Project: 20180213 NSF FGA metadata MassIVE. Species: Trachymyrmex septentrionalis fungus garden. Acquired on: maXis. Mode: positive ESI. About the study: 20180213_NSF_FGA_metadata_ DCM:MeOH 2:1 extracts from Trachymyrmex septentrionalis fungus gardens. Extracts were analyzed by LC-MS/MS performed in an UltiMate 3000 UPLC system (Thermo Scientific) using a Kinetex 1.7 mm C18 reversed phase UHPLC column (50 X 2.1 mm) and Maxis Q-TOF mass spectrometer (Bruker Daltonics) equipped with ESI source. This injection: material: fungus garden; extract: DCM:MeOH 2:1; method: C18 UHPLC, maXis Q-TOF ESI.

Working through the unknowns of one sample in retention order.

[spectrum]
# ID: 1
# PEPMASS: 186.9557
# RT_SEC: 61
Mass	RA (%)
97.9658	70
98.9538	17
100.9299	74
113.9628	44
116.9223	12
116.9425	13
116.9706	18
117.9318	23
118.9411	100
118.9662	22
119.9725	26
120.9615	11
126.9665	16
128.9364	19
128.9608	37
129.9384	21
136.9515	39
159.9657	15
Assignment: Likely inorganic or metal-containing ion. A better scan would help confirm this.

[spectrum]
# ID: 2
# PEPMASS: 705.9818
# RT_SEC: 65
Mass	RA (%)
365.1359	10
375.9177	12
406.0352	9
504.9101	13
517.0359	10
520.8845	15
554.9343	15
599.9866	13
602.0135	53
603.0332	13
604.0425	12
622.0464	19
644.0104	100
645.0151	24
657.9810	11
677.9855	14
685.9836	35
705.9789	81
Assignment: Neutral losses: CO to 677.9855, CH4S to 657.9810. Formula: undetermined. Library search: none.

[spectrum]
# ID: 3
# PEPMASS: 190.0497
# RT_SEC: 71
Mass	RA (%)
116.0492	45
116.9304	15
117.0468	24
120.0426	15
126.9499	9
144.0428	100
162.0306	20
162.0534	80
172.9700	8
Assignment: [M+H]+ of C10H7NO3, probably Kynurenic acid, O=C(O)c1cc(=O)c2ccccc2[nH]1. Likely class: Quinolines and derivatives.
Fragment ions: 116.0492 C8H6N+ (C2H2O3 lost); 144.0428 C9H6NO+ (CH2O2 lost); 162.0534 C9H8NO2+ (CO lost)
Ranked candidates for C10H7NO3 [M+H]+: Kynurenic acid, O=C(O)c1cc(=O)c2ccccc2[nH]1 0.85; none of these 0.15

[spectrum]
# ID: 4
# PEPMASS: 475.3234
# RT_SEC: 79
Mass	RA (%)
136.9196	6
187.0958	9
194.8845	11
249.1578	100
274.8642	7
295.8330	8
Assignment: Tentative composition C24H44N4NaO4+. This ion alone may not settle the call.

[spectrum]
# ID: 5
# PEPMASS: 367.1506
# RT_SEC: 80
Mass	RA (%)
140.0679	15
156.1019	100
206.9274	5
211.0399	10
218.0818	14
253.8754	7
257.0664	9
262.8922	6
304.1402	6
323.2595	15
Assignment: Formula: undetermined. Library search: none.

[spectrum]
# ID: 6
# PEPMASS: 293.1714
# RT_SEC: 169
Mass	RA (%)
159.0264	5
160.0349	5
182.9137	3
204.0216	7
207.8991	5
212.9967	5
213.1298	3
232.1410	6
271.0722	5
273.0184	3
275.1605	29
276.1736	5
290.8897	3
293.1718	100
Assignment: Tentative composition C15H26NaO4+.

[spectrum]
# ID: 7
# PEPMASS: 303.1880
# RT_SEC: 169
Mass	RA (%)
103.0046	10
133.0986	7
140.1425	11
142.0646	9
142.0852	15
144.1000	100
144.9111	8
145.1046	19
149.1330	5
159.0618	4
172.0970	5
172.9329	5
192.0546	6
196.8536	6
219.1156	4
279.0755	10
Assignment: Small ions: 149.1330 C11H17+, 142.0646 C10H8N+, 140.1425 C9H18N+. Formula: undetermined. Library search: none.

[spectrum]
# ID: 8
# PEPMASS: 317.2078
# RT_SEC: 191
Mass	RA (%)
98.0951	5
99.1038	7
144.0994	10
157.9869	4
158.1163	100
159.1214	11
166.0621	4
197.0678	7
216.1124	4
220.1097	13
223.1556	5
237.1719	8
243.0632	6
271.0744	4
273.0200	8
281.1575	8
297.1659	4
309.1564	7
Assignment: Ion C15H29N2O5+, likely [M+H]+ of C15H28N2O5; structure open. Likely class: Carboxylic acids and derivatives. A better scan would help confirm this.
Fragment ions: 98.0951 C6H12N+; 158.1163 C8H16NO2+ (C7H13NO3 lost)

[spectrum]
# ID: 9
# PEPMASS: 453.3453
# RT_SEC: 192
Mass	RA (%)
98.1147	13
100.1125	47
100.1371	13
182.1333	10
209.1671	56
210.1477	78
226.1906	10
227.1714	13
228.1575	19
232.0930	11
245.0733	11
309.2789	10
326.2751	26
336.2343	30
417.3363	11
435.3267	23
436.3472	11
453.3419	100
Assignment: Tentative composition C24H45N4O4+. A better scan would help confirm this.

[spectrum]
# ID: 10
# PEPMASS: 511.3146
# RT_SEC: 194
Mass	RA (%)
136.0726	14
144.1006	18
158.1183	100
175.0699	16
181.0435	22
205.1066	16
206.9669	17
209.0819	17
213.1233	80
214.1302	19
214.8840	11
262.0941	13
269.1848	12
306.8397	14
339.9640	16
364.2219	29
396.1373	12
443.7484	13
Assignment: Ion C25H43N4O7+, likely [M+H]+ of C25H42N4O7; structure open. A better scan would help confirm this.
Fragment ions: 144.1006 C7H14NO2+; 158.1183 C8H16NO2+; 175.0699 C6H11N2O4+; 213.1233 C10H17N2O3+; 269.1848 C14H25N2O3+; 364.2219 C19H30N3O4+ (C6H13NO3 lost)

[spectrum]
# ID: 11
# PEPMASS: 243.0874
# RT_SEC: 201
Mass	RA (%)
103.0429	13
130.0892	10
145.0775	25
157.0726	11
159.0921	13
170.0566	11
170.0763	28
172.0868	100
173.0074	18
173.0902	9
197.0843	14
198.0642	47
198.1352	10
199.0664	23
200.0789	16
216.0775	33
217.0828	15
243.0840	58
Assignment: Neutral losses: HCN to 216.0775. Candidate ion formulas, none certain: C12H11N4O2+, score 0.16. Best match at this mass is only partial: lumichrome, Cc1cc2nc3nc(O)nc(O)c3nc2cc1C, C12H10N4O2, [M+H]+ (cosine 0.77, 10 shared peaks).

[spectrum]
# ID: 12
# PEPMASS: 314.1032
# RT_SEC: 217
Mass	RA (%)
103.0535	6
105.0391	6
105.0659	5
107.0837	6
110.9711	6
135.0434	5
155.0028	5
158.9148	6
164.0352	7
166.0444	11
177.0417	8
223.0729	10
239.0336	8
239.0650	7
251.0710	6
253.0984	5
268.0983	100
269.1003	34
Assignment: Ion C17H16NO5+, likely [M+H]+ of C17H15NO5; structure open. Likely class: Carboxylic acids and derivatives. A better scan would help confirm this.
Fragment ions: 103.0535 C8H7+; 135.0434 C8H7O2+ (C9H9NO3 lost); 164.0352 C8H6NO3+ (C9H10O2 lost); 251.0710 C16H11O3+ (CH5NO2 lost); 268.0983 C16H14NO3+ (CH2O2 lost)
Ranked candidates for C17H15NO5 [M+H]+: O=C(O)C(Cc1ccccc1)N1Cc2c(O)cc(O)cc2C1=O (in silico) 0.17; none of these 0.83

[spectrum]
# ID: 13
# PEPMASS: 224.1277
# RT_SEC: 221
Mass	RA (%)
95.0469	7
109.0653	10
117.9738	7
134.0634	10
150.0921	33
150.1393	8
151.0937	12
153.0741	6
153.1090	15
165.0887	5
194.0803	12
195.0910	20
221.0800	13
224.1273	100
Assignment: Tentative composition C12H18NO3+.

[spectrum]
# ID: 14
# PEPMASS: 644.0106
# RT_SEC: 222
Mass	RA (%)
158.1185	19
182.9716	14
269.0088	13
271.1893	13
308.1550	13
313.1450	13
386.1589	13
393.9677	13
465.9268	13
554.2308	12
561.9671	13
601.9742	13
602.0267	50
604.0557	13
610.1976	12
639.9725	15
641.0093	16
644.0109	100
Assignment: Small ions: 158.1185 C8H16NO2+. Formula: undetermined. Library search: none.

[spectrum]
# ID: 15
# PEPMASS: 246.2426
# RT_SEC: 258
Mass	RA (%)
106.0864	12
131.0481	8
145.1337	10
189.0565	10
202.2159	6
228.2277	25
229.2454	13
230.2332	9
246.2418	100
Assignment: Tentative composition C14H32NO2+.

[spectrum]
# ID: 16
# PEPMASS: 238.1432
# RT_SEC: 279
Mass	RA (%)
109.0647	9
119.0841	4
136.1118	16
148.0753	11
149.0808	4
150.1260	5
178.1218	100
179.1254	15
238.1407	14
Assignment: Ion C13H20NO3+, likely [M+H]+ of C13H19NO3; structure open.
Fragment ions: 109.0647 C7H9O+ (C6H11NO2 lost); 119.0841 C9H11+ (C4H9NO3 lost); 136.1118 C9H14N+ (C4H6O3 lost); 148.0753 C9H10NO+ (C4H10O2 lost); 150.1260 C10H16N+ (C3H4O3 lost); 178.1218 C11H16NO+ (C2H4O2 lost); 238.1407 C13H20NO3+ precursor

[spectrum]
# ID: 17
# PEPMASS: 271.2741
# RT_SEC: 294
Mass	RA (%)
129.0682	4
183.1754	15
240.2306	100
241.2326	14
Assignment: Tentatively putrescine-C12:0, CCCCCCCCCCCC(=O)NCCCCN or a related isomer (C16H34N2O, [M+H]+). A better scan would help confirm this.
Fragment ions: 183.1754 C12H23O+ (C4H12N2 lost); 240.2306 C15H30NO+ (CH5N lost)

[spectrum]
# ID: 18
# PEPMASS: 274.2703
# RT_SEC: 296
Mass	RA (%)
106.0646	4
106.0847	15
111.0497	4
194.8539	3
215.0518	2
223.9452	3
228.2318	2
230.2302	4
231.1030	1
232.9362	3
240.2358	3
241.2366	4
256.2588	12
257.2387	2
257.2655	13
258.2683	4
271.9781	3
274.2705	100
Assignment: Neutral losses: H2O to 256.2588. Small ions: 106.0847 C4H12NO2+. Formula: undetermined. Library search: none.

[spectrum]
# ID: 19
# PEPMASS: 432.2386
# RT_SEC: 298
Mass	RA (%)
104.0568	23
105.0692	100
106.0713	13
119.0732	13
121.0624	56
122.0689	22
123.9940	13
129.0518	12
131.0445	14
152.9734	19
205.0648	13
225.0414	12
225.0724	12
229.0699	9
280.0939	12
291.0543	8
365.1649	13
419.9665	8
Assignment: Composition C24H34NO6+; not identified further. A better scan would help confirm this. Some main peaks are unassigned, so the spectrum may be mixed.

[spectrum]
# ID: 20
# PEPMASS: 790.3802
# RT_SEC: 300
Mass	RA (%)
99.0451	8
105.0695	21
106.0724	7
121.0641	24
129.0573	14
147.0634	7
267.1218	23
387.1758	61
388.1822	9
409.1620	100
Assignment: Tentative composition C44H56NO12+. This ion alone may not settle the call.
Fragment ions: 99.0451 C5H7O2+; 105.0695 C8H9+; 121.0641 C8H9O+; 267.1218 C14H19O5+; 387.1758 C29H23O+; 388.1822 C14H30NO11+; 409.1620 C24H25O6+

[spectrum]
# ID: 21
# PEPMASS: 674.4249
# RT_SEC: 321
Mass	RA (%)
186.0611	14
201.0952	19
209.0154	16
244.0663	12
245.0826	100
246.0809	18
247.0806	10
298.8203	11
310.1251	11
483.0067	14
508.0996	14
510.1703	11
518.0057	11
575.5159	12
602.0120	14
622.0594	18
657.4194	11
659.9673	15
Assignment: Candidate ion formulas, none certain: C38H60NO9+, score 0.12. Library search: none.

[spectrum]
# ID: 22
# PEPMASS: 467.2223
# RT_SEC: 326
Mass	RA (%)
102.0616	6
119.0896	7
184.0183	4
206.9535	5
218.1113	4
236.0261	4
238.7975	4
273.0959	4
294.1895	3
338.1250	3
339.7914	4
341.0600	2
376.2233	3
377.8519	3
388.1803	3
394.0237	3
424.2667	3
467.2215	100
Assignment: Tentative composition C22H36NaO9+. This ion alone may not settle the call.

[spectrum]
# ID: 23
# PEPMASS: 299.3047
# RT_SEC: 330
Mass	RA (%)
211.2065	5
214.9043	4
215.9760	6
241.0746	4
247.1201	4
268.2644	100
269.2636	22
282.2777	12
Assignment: Ion C18H39N2O+, likely [M+H]+ of C18H38N2O; structure open. A better scan would help confirm this.
Fragment ions: 211.2065 C14H27O+ (C4H12N2 lost); 268.2644 C17H34NO+ (CH5N lost); 282.2777 C18H36NO+ (NH3 lost)

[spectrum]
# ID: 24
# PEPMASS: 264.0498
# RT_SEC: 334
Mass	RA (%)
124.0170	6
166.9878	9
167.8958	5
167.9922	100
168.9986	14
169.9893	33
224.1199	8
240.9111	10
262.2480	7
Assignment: [M+H]+ of C13H13NOS2; best candidate, uncertain: 2-(1,3-benzothiazol-2-ylsulfanyl)cyclohexan-1-one, O=C1CCCCC1Sc1nc2ccccc2s1. A better scan would help confirm this.
Fragment ions: 167.9922 C7H6NS2+ (C6H8O lost)
Ranked candidates for C13H13NOS2 [M+H]+: 2-(1,3-benzothiazol-2-ylsulfanyl)cyclohexan-1-one, O=C1CCCCC1Sc1nc2ccccc2s1 0.52; none of these 0.48

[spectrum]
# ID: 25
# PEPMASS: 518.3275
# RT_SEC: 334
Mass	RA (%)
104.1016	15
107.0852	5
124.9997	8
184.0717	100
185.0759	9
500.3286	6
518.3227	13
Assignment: Tentatively the lipid LPC 18:3 (C26H48NO7P, [M+H]+). A better scan would help confirm this.
Fragment ions: 107.0852 C8H11+; 124.9997 C2H6O4P+; 184.0717 C5H15NO4P+; 518.3227 C26H49NO7P+ precursor
